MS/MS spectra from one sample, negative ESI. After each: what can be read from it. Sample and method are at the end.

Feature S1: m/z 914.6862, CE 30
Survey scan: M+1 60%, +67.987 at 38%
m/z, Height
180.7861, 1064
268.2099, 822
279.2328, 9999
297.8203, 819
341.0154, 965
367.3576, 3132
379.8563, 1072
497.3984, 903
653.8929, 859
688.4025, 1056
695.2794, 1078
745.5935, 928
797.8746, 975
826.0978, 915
Likely the lipid PC 42:2 (C50H96NO8P, [M+HCOO]-). Confidence 0.77. It comes off at 937 s.
Peaks:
m/z 367.3576 C24H47O2-
m/z 279.2328 C18H31O2-

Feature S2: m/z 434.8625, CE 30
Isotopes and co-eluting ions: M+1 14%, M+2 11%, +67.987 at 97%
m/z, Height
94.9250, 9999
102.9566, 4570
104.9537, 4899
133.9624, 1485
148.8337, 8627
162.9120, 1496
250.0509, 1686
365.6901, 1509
Likely inorganic or metal-containing ion. Confidence 0.80. It comes off at 937 s.

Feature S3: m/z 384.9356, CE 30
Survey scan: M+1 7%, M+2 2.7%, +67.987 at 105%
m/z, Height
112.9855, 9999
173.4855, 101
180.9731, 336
Probably not a sample metabolite as such: salt cluster ion, C6O6F9Na2-. Confidence 0.96. It comes off at 939 s.

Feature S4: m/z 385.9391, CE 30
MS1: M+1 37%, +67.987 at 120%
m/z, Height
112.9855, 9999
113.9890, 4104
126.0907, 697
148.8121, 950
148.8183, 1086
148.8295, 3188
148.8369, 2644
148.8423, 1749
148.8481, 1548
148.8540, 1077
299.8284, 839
Likely inorganic or metal-containing ion. Confidence 0.80. It comes off at 940 s.

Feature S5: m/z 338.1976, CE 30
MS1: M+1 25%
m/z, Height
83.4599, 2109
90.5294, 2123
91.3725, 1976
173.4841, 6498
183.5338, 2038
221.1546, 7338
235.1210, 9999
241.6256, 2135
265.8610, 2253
Best ion formula, uncertain: C18H28NO5-. This scan alone may not settle the call. Some main peaks are unassigned, so the spectrum may be mixed. It comes off at 940 s.

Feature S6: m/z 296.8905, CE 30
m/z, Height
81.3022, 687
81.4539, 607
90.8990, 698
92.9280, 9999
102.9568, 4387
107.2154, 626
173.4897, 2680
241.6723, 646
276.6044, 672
Probably not a sample metabolite as such: salt cluster ion, C3H3O6Cl2Na4-. Confidence 0.94. The spectrum may be mixed. It comes off at 941 s.

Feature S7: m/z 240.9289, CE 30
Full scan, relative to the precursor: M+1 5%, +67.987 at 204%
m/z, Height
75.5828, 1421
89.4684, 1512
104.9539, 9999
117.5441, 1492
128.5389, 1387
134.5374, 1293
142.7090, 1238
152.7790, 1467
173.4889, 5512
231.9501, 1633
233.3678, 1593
Likely inorganic or metal-containing ion. This scan alone may not settle the call. Confidence 0.78. It comes off at 941 s.

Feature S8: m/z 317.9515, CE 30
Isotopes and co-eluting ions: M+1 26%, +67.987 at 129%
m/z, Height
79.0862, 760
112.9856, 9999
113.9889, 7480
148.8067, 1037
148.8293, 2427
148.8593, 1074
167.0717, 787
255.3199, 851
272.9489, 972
Likely inorganic or metal-containing ion. Confidence 0.80. It comes off at 941 s.

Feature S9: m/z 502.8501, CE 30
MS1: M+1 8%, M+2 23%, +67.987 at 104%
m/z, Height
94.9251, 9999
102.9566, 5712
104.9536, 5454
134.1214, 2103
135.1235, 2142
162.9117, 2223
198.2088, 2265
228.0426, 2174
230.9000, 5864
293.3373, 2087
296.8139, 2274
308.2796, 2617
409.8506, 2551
Likely inorganic or metal-containing ion. Confidence 0.80. It comes off at 943 s.

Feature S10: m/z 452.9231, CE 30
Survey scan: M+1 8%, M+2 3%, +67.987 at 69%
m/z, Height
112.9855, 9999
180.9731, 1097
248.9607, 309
Probably not a sample metabolite as such: salt cluster ion, C7H7O14Na6-. Confidence 0.96. It comes off at 945 s.

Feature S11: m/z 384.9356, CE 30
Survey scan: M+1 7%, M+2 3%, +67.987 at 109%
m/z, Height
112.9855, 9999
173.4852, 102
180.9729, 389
Probably not a sample metabolite as such: salt cluster ion, C6O6F9Na2-. Confidence 0.96. It comes off at 945 s.

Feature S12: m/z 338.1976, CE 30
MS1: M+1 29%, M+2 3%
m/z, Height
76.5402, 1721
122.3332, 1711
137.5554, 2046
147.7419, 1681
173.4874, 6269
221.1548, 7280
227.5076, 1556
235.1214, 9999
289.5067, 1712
Best ion formula, uncertain: C18H28NO5-. This scan alone may not settle the call. Confidence 0.83. It comes off at 947 s.
Peaks:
m/z 235.1214 C13H17NO3-•
m/z 221.1548 C14H21O2- (C4H7NO3 lost)

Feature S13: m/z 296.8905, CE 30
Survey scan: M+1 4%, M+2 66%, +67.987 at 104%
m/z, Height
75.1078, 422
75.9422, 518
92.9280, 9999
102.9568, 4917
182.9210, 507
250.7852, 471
Likely inorganic or metal-containing ion. Confidence 0.65. It comes off at 947 s.

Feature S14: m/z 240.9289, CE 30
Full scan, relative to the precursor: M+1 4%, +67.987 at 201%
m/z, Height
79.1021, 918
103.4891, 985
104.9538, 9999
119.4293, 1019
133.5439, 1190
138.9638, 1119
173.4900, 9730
Likely inorganic or metal-containing ion. This scan alone may not settle the call. Confidence 0.78. It comes off at 948 s.

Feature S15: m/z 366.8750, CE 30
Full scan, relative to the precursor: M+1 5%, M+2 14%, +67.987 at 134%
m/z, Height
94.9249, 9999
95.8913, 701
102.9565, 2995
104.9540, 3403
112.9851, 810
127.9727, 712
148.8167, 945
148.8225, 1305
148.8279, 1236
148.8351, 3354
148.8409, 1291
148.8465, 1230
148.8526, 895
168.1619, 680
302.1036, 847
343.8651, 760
Likely inorganic or metal-containing ion. Confidence 0.80. It comes off at 948 s.

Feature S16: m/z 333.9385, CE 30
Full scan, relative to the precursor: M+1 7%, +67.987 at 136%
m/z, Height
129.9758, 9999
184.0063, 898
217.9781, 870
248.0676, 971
Likely inorganic or metal-containing ion. Confidence 0.65. It comes off at 949 s.

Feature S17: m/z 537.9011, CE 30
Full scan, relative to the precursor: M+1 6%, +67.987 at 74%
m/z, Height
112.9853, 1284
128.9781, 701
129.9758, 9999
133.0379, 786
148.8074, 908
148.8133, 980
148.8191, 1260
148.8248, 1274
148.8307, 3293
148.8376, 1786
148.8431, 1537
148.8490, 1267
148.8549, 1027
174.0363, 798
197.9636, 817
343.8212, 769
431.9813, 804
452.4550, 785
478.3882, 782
Likely inorganic or metal-containing ion. This scan alone may not settle the call. Confidence 0.78. It comes off at 949 s.

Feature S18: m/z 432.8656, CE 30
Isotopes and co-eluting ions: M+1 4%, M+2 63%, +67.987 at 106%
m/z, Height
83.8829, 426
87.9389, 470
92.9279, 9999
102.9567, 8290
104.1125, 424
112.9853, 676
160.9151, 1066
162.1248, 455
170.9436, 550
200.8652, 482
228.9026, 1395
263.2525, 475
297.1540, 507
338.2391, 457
Likely inorganic or metal-containing ion. Confidence 0.80. It comes off at 950 s.

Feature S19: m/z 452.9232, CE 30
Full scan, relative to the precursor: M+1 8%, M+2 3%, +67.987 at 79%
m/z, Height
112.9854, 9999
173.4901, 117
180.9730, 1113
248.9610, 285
Probably not a sample metabolite as such: salt cluster ion, C7H7O14Na6-. Confidence 0.96. It comes off at 951 s.

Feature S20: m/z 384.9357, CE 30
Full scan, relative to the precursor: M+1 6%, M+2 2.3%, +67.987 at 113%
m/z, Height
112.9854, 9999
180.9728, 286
Probably not a sample metabolite as such: salt cluster ion, C6O6F9Na2-. Confidence 0.96. It comes off at 952 s.

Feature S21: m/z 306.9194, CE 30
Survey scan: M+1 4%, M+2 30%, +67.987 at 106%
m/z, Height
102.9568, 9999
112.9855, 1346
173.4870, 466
Probably not a sample metabolite as such: salt cluster ion, C4H4O8ClNa4-. Confidence 0.97. It comes off at 952 s.

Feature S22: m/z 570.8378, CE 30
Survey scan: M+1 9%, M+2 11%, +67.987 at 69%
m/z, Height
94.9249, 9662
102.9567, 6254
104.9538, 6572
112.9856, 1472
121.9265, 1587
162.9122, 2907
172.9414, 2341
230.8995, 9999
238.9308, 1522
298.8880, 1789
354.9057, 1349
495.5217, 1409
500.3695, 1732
Likely inorganic or metal-containing ion. Confidence 0.80. It comes off at 952 s.

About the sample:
Sample origin: Helicoverpa armigera
Mass spectrometer: Thermo Fusion Tribrid Orbitrap
Preparation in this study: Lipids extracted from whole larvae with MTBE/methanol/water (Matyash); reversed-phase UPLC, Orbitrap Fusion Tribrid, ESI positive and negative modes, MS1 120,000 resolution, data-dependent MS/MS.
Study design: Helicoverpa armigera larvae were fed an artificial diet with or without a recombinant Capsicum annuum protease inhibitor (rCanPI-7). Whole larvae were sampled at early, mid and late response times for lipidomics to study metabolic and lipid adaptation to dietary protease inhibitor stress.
Sample metadata: method: negative mode; material: whole larvae; medium: artificial diet; treatment: artificial diet with rCanPI-7 protease inhibitor; time: mid response (12-24 h)
Study: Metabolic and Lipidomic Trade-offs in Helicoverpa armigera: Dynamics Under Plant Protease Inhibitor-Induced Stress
